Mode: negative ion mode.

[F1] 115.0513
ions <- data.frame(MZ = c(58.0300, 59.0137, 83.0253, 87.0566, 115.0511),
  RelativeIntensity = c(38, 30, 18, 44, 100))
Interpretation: Ion C4H7N2O2-, likely [M-H]- of C4H8N2O2; structure open. Retention 3.8 min. Energy setting: 40.
Assigned peaks: 58.0300 = C2H4NO-; 59.0137 = C2H3O2-; 83.0253 = C3H3N2O-; 87.0566 = C3H7N2O-; 115.0511 = precursor

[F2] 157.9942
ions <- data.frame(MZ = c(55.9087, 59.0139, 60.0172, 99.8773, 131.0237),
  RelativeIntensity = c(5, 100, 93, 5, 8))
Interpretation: Precursor loses H3PO4 to 60.0172. Retention 3.9 min. Energy setting: 40.

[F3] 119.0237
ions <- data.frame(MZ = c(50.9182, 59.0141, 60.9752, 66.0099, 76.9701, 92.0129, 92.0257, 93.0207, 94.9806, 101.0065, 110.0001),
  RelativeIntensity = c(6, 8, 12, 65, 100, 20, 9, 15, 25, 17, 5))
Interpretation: Small ions: 59.0141 C2H3O2-. The spectrum may be mixed. Retention 3.8 min. Energy setting: 40.

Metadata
Acquired on: Thermo Orbitrap Exploris 120
Run type: pooled QC
Sample metadata: chromatography: HILIC; Premier ZHILIC column (2.1 × 100 mm, 1.7 μm); material: Colon
Data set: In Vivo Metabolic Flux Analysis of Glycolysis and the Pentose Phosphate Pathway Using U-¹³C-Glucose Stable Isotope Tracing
